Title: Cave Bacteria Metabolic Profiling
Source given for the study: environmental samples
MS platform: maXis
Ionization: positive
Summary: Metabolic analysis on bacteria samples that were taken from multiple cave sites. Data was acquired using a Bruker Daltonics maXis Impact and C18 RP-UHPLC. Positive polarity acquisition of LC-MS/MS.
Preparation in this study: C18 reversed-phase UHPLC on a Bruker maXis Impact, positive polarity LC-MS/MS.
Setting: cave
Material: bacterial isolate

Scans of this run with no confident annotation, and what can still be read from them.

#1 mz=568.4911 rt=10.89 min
(326.268, 100) [C19H36NO3+] (233.226, 36) [C17H29+] (344.278, 29) [C19H38NO4+] (251.236, 27) [C17H31O+] (327.269, 25) (135.117, 14) [C10H15+] (95.085, 13) [C7H11+] (121.100, 12) [C9H13+] (111.116, 11) [C8H15+] (280.261, 9) [C18H34NO+] (97.102, 9) [C7H13+] (149.133, 9) [C11H17+] (109.101, 8) [C8H13+] (298.273, 8) [C18H36NO2+]
Annotation: Tentatively CC(C)CCCCCCCCCCCC(=O)OC(CCCCCCCCCCCC(C)C)CC(=O)NCC(=O)O or a related isomer (C34H65NO5, [M+H]+). Class: Carboxylic acids and derivatives. Confidence 0.52.
Candidates for C34H65NO5 [M+H]+, with the chance of each: CC(C)CCCCCCCCCCCC(=O)OC(CCCCCCCCCCCC(C)C)CC(=O)NCC(=O)O (0.41); other (0.59)

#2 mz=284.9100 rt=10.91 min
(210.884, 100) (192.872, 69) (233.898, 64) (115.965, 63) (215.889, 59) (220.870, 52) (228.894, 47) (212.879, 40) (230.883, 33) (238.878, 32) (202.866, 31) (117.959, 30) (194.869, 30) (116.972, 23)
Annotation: Reads as inorganic or metal-containing ion. Confidence 0.80.

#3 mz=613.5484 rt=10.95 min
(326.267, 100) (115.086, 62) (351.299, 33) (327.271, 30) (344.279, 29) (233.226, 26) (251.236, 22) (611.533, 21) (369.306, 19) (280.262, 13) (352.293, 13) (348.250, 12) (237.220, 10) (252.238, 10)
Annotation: By mass alone: 115.086 C5H11N2O+. Formula: undetermined. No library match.

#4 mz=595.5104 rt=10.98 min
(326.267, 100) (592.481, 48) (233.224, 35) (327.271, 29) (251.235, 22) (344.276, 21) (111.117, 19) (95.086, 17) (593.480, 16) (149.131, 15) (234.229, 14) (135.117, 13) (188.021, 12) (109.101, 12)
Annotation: By mass alone: 111.117 C8H15+. Formula: undetermined. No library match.

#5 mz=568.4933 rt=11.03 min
(326.269, 100) [C19H36NO3+] (233.226, 35) [C17H29+] (251.237, 27) [C17H31O+] (327.272, 22) (344.279, 21) [C19H38NO4+] (121.101, 18) [C9H13+] (135.117, 15) [C10H15+] (280.262, 11) [C18H34NO+] (149.133, 11) [C11H17+] (97.102, 11) [C7H13+] (95.086, 9) [C7H11+] (109.101, 8) [C8H13+] (177.164, 8) [C13H21+] (163.148, 7) [C12H19+]
Annotation: Tentatively CC(C)CCCCCCCCCCCC(=O)OC(CCCCCCCCCCCC(C)C)CC(=O)NCC(=O)O or a related isomer (C34H65NO5, [M+H]+). Class: Carboxylic acids and derivatives. Confidence 0.52.
Candidates for C34H65NO5 [M+H]+, with the chance of each: CC(C)CCCCCCCCCCCC(=O)OC(CCCCCCCCCCCC(C)C)CC(=O)NCC(=O)O (0.41); other (0.59)

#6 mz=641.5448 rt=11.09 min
(115.087, 100) [C5H11N2O+] (641.542, 57) [C37H73N2O6+ (precursor)] (365.315, 52) [C22H41N2O2+] (366.299, 45) [C22H40NO3+] (383.325, 28) [C22H43N2O3+] (129.101, 28) [C6H13N2O+] (116.070, 28) [C5H10NO2+] (639.564, 25) (326.268, 23) [C19H36NO3+] (397.341, 18) [C23H45N2O3+] (347.301, 15) (308.254, 15) (159.073, 13) (339.194, 13)
Annotation: Ion C37H73N2O6+, likely [M+H]+ of C37H72N2O6; structure open. Confidence 0.80.
Candidates for C37H72N2O6 [M+H]+, with the chance of each: CC(C)CCCCCCCCCCCC(CC(=O)NC(CCCN)C(=O)O)OC(=O)CC(O)CCCCCCCCCC(C)C (in silico) (0.10); CC(C)CCCCCCCCCCCC(O)CC(=O)NC(CCCN)C(=O)OC(CCCCCCCCCC(C)C)CC(=O)O (in silico) (0.04); other (0.86)

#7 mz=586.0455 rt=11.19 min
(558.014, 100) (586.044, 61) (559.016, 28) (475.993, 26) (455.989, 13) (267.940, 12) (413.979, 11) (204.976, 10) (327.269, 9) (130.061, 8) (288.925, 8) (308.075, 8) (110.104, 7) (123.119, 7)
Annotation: Precursor loses C2H4 to 558.014. Candidate ion formulas, none certain: C15H23N3NaO16P2+, score 0.09. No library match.

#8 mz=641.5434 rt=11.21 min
(115.086, 100) [C5H11N2O+] (641.541, 91) [C37H73N2O6+ (precursor)] (365.315, 82) [C22H41N2O2+] (383.324, 74) [C22H43N2O3+] (366.304, 52) [C22H40NO3+] (397.337, 46) (133.097, 34) [C5H13N2O2+] (639.563, 32) (116.070, 31) [C5H10NO2+] (116.086, 27) (374.233, 24) (129.101, 23) [C6H13N2O+] (84.079, 23) (356.220, 21)
Annotation: Ion C37H73N2O6+, likely [M+H]+ of C37H72N2O6; structure open. Confidence 0.80.
Candidates for C37H72N2O6 [M+H]+, with the chance of each: CC(C)CCCCCCCCCCCC(CC(=O)NC(CCCN)C(=O)O)OC(=O)CC(O)CCCCCCCCCC(C)C (in silico) (0.10); CC(C)CCCCCCCCCCCC(O)CC(=O)NC(CCCN)C(=O)OC(CCCCCCCCCC(C)C)CC(=O)O (in silico) (0.04); other (0.86)

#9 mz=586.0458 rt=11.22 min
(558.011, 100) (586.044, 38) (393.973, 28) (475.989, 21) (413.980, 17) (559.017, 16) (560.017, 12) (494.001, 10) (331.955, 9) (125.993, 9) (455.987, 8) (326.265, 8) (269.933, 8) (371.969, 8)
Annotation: Precursor loses C2H4 to 558.011. Candidate ion formulas, none certain: C15H23N3NaO16P2+, score 0.10. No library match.

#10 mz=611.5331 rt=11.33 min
(115.086, 100) [C5H11N2O+] (351.297, 52) [C21H39N2O2+] (369.309, 50) [C21H41N2O3+] (611.533, 37) [C36H71N2O5+ (precursor)] (352.283, 31) [C21H38NO3+] (116.071, 28) [C5H10NO2+] (237.219, 22) [C16H29O+] (95.084, 17) [C7H11+] (333.290, 16) [C21H37N2O+] (357.303, 16) [C21H41O4+] (387.320, 15) [C21H43N2O4+] (157.095, 14) (135.120, 13) (159.072, 13)
Annotation: Ion C36H71N2O5+, likely [M+H]+ of C36H70N2O5; structure open. Class: Carboxylic acids and derivatives. Confidence 0.95.
Candidates for C36H70N2O5 [M+H]+, with the chance of each: NAOrn 15:0/16:0, CCCCCCCCCCCCCCC(=O)OC(CCCCCCCC)CCCCCCC(=O)NC(CCCN)C(=O)O (0.10); CCCCCCCCCCCCCC(CC(=O)NC(CCCN)C(=O)O)OC(=O)CCCCCCCCCCCC(C)C (in silico) (0.08); CC(C)CCCCCCCCCCCC(=O)OC(CCCCCCCCCCC(C)C)CC(=O)NC(CCCN)C(=O)O (in silico) (0.03); other (0.79)

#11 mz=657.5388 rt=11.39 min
(381.308, 100) [C22H41N2O3+] (131.081, 91) [C5H11N2O2+] (399.320, 46) [C22H43N2O4+] (657.533, 38) (114.054, 34) [C5H8NO2+] (382.311, 26) (149.093, 13) [C5H13N2O3+] (233.222, 9) [C12H29N2O2+] (335.297, 9) [C22H39O2+] (363.297, 9) (352.256, 9) (364.298, 9) (639.532, 8) [C37H71N2O6+] (132.065, 8) [C5H10NO3+]
Annotation: Ion formula probably C37H73N2O7+. Confidence 0.81.

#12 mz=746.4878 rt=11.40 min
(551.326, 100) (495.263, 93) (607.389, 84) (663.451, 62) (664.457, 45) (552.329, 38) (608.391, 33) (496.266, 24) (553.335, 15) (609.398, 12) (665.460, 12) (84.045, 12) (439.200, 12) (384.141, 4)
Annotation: By mass alone: 84.045 C4H6NO+. Candidate ion formulas, none certain: C42H68NO10+, score 0.08. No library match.

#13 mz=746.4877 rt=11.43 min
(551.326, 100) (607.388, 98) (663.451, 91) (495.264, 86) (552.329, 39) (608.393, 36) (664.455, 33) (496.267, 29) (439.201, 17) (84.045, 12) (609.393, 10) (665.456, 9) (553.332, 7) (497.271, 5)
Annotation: Candidate ion formulas, none certain: C42H68NO10+, score 0.10. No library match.

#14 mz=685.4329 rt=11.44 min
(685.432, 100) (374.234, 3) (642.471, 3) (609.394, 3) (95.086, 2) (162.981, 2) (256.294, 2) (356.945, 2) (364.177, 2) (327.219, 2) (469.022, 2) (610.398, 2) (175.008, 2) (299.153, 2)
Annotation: The ion is C42H63NaO4P+. This ion alone may not settle the call.

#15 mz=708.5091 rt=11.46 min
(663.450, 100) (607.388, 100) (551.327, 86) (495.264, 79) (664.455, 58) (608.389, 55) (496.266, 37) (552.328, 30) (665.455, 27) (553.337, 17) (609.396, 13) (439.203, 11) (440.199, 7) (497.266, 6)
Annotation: Precursor loses C2H7N to 663.450. Candidate ion formulas, none certain: C40H70NO9+, score 0.11. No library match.

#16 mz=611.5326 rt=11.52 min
(115.088, 100) [C5H11N2O+] (351.298, 49) [C21H39N2O2+] (611.534, 43) [C36H71N2O5+ (precursor)] (352.286, 43) [C21H38NO3+] (369.311, 36) [C21H41N2O3+] (116.071, 31) [C5H10NO2+] (237.223, 25) [C16H29O+] (333.286, 24) (365.315, 23) [C22H41N2O2+] (133.099, 22) (357.312, 20) [C20H41N2O3+] (121.100, 18) [C9H13+] (593.530, 17) [C36H69N2O4+] (223.074, 16)
Annotation: Likely NAOrn 15:0/16:0, CCCCCCCCCCCCCCC(=O)OC(CCCCCCCC)CCCCCCC(=O)NC(CCCN)C(=O)O or a close isomer (C36H70N2O5, [M+H]+). Class: Carboxylic acids and derivatives. Confidence 0.81.
Candidates for C36H70N2O5 [M+H]+, with the chance of each: CCCCCCCCCCCCCC(=O)OC(CCCCCCCC)CCCCCCCC(=O)NC(CCCN)C(=O)O (0.23); NAOrn 15:0/16:0, CCCCCCCCCCCCCCC(=O)OC(CCCCCCCC)CCCCCCC(=O)NC(CCCN)C(=O)O (0.15); 5-amino-2-(9-decanoyloxyhenicosanoylamino)pentanoic acid, CCCCCCCCCCCCC(CCCCCCCC(=O)NC(CCCN)C(=O)O)OC(=O)CCCCCCCCC (0.04); (3-(tetradecanoyloxy)hexadecanoyl)lysine, CCCCCCCCCCCCCC(=O)OC(CCCCCCCCCCCCC)CC(=O)NC(CCCCN)C(=O)O (0.03); 5-amino-2-(9-undecanoyloxyicosanoylamino)pentanoic acid, CCCCCCCCCCCC(CCCCCCCC(=O)NC(CCCN)C(=O)O)OC(=O)CCCCCCCCCC (0.03); other (0.52)

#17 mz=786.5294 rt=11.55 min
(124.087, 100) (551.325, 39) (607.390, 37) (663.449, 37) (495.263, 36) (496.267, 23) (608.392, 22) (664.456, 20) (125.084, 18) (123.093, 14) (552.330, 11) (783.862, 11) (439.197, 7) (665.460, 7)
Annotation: By mass alone: 123.093 C7H11N2+. Formula: undetermined. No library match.

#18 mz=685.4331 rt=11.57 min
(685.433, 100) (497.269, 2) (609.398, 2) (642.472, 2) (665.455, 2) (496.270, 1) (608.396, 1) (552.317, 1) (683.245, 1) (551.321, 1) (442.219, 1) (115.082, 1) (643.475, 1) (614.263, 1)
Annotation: Ion formula probably C42H63NaO4P+. This ion alone may not settle the call.

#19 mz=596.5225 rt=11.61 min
(326.266, 100) [C19H36NO3+] (233.225, 44) [C17H29+] (344.275, 40) (327.272, 34) (251.235, 32) [C17H31O+] (135.117, 31) [C10H15+] (123.117, 20) [C9H15+] (280.260, 16) [C18H34NO+] (97.101, 16) [C7H13+] (121.101, 14) [C9H13+] (95.086, 12) [C7H11+] (345.281, 12) (298.274, 10) [C18H36NO2+] (149.133, 9) [C11H17+]
Annotation: Tentatively CC(C)CCCCCCCCCCCCCC(=O)OC(CCCCCCCCCCCC(C)C)CC(=O)NCC(=O)O or a related isomer (C36H69NO5, [M+H]+). Confidence 0.51.
Candidates for C36H69NO5 [M+H]+, with the chance of each: CC(C)CCCCCCCCCCCCCC(=O)OC(CCCCCCCCCCCC(C)C)CC(=O)NCC(=O)O (0.29); 2-(9-heptadecanoyloxyheptadecanoylamino)acetic acid, CCCCCCCCCCCCCCCCC(=O)OC(CCCCCCCC)CCCCCCCC(=O)NCC(=O)O (0.05); other (0.66)

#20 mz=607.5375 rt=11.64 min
(115.087, 100) [C5H11N2O+] (365.314, 69) [C22H41N2O2+] (383.323, 31) [C22H43N2O3+] (366.316, 23) (347.302, 18) (141.068, 11) [C11H9+] (384.330, 10) (351.298, 9) [C21H39N2O2+] (251.234, 8) (95.086, 7) [C7H11+] (323.306, 7) [C20H39N2O+] (109.102, 6) [C8H13+] (369.309, 6) [C21H41N2O3+] (605.404, 6)
Annotation: Ion C37H71N2O4+, likely [M+H-H2O]+ of C37H72N2O5; structure open. Confidence 0.86.
Candidates for C37H72N2O5 [M+H-H2O]+, with the chance of each: Ornithine-containing lipid, CC(C)CCCCCCCCCCCC(=O)OC(CCCCCCCCCCCC(C)C)CC(=O)NC(CCCN)C(=O)O (0.13); other (0.87)

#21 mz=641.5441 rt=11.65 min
(115.087, 100) [C5H11N2O+] (641.540, 63) [C37H73N2O6+ (precursor)] (383.324, 57) [C22H43N2O3+] (374.234, 33) (365.314, 29) [C22H41N2O2+] (129.105, 27) (347.306, 27) [C22H39N2O+] (639.564, 25) (366.304, 25) [C22H40NO3+] (356.222, 23) (384.327, 23) (308.252, 20) (397.337, 19) (624.461, 18)
Annotation: Ion C37H73N2O6+, likely [M+H]+ of C37H72N2O6; structure open. Confidence 0.80.
Candidates for C37H72N2O6 [M+H]+, with the chance of each: CC(C)CCCCCCCCCCCC(CC(=O)NC(CCCN)C(=O)O)OC(=O)CC(O)CCCCCCCCCC(C)C (in silico) (0.10); CC(C)CCCCCCCCCCCC(O)CC(=O)NC(CCCN)C(=O)OC(CCCCCCCCCC(C)C)CC(=O)O (in silico) (0.04); other (0.86)

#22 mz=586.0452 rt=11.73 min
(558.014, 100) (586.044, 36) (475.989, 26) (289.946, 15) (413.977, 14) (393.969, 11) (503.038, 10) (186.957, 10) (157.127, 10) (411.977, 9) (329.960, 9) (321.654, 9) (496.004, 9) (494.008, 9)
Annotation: Precursor loses C2H4 to 558.014. Formula: undetermined. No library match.

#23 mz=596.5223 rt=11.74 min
(326.267, 100) [C19H36NO3+] (251.235, 28) [C17H31O+] (233.226, 28) [C17H29+] (344.277, 25) [C19H38NO4+] (327.271, 23) (121.101, 18) [C9H13+] (135.116, 15) [C10H15+] (280.262, 11) [C18H34NO+] (149.134, 10) [C11H17+] (95.085, 9) [C7H11+] (109.100, 7) [C8H13+] (97.100, 7) [C7H13+] (123.116, 7) [C9H15+] (111.116, 7) [C8H15+]
Annotation: Tentatively CC(C)CCCCCCCCCCCCCC(=O)OC(CCCCCCCCCCCC(C)C)CC(=O)NCC(=O)O or a related isomer (C36H69NO5, [M+H]+). Confidence 0.51.
Candidates for C36H69NO5 [M+H]+, with the chance of each: CC(C)CCCCCCCCCCCCCC(=O)OC(CCCCCCCCCCCC(C)C)CC(=O)NCC(=O)O (0.29); 2-(9-heptadecanoyloxyheptadecanoylamino)acetic acid, CCCCCCCCCCCCCCCCC(=O)OC(CCCCCCCC)CCCCCCCC(=O)NCC(=O)O (0.05); other (0.66)

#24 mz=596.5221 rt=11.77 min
(326.268, 100) [C19H36NO3+] (233.226, 35) [C17H29+] (251.236, 24) [C17H31O+] (344.278, 19) [C19H38NO4+] (327.271, 18) (121.101, 17) [C9H13+] (135.117, 16) [C10H15+] (149.131, 12) [C11H17+] (280.262, 10) [C18H34NO+] (97.101, 9) [C7H13+] (95.086, 8) [C7H11+] (177.162, 8) (111.117, 7) [C8H15+] (234.232, 7)
Annotation: Tentatively CC(C)CCCCCCCCCCCCCC(=O)OC(CCCCCCCCCCCC(C)C)CC(=O)NCC(=O)O or a related isomer (C36H69NO5, [M+H]+). Class: Carboxylic acids and derivatives. Confidence 0.51.
Candidates for C36H69NO5 [M+H]+, with the chance of each: CC(C)CCCCCCCCCCCCCC(=O)OC(CCCCCCCCCCCC(C)C)CC(=O)NCC(=O)O (0.29); 2-(9-heptadecanoyloxyheptadecanoylamino)acetic acid, CCCCCCCCCCCCCCCCC(=O)OC(CCCCCCCC)CCCCCCCC(=O)NCC(=O)O (0.05); other (0.66)

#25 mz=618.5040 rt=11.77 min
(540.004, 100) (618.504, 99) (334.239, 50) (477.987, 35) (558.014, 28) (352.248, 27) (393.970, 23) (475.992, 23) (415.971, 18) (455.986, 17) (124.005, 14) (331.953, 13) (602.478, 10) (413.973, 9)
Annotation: The ion is C36H69NNaO5+. This ion alone may not settle the call. Some main peaks are unassigned, so the spectrum may be mixed.

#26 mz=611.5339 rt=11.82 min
(115.086, 100) [C5H11N2O+] (369.311, 76) [C21H41N2O3+] (611.532, 66) [C36H71N2O5+ (precursor)] (352.286, 62) [C21H38NO3+] (351.299, 45) [C21H39N2O2+] (133.097, 34) [C5H13N2O2+] (237.223, 34) [C16H29O+] (370.311, 29) (159.077, 27) [C6H11N2O3+] (387.320, 24) [C21H43N2O4+] (609.341, 21) (238.231, 19) (593.520, 19) [C36H69N2O4+] (357.298, 14) [C21H41O4+]
Annotation: Ion C36H71N2O5+, likely [M+H]+ of C36H70N2O5; structure open. Class: Carboxylic acids and derivatives. Confidence 0.99.
Candidates for C36H70N2O5 [M+H]+, with the chance of each: CCCCCCCCCCCCCC(CC(=O)NC(CCCN)C(=O)O)OC(=O)CCCCCCCCCCCC(C)C (in silico) (0.08); CCCCCCCCCCCCCCC(=O)OC(CCCCCCCCCCCCC)CC(=O)NC(CCCN)C(=O)O (in silico) (0.04); NAOrn 15:0/16:0, CCCCCCCCCCCCCCC(=O)OC(CCCCCCCC)CCCCCCC(=O)NC(CCCN)C(=O)O (0.03); CC(C)CCCCCCCCCCCC(=O)OC(CCCCCCCCCCC(C)C)CC(=O)NC(CCCN)C(=O)O (in silico) (0.03); other (0.82)

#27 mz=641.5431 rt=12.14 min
(115.086, 100) [C5H11N2O+] (365.316, 87) [C22H41N2O2+] (383.327, 83) [C22H43N2O3+] (641.541, 73) [C37H73N2O6+ (precursor)] (116.070, 54) [C5H10NO2+] (366.302, 42) [C22H40NO3+] (639.565, 39) (308.253, 37) (398.233, 36) (356.232, 35) (374.232, 35) (129.102, 34) [C6H13N2O+] (347.306, 32) [C22H39N2O+] (624.462, 29)
Annotation: Ion C37H73N2O6+, likely [M+H]+ of C37H72N2O6; structure open. Confidence 0.80.
Candidates for C37H72N2O6 [M+H]+, with the chance of each: CC(C)CCCCCCCCCCCC(CC(=O)NC(CCCN)C(=O)O)OC(=O)CC(O)CCCCCCCCCC(C)C (in silico) (0.10); CC(C)CCCCCCCCCCCC(O)CC(=O)NC(CCCN)C(=O)OC(CCCCCCCCCC(C)C)CC(=O)O (in silico) (0.04); other (0.86)

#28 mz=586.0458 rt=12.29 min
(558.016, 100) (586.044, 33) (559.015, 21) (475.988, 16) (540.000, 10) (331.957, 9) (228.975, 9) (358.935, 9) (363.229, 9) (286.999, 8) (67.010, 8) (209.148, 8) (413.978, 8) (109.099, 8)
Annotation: Precursor loses C2H4 to 558.016. Candidate ion formulas, none certain: C15H23N3NaO16P2+, score 0.23. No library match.

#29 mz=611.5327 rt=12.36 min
(115.087, 100) [C5H11N2O+] (116.069, 59) [C5H10NO2+] (351.301, 58) [C21H39N2O2+] (369.308, 40) [C21H41N2O3+] (611.532, 37) [C36H71N2O5+ (precursor)] (352.281, 35) [C21H38NO3+] (333.291, 28) [C21H37N2O+] (609.336, 20) (237.219, 18) [C16H29O+] (370.308, 18) (387.327, 14) (593.522, 14) [C36H69N2O4+] (254.244, 14) (334.286, 13)
Annotation: Likely NAOrn 15:0/16:0, CCCCCCCCCCCCCCC(=O)OC(CCCCCCCC)CCCCCCC(=O)NC(CCCN)C(=O)O or a close isomer (C36H70N2O5, [M+H]+). Confidence 0.75.
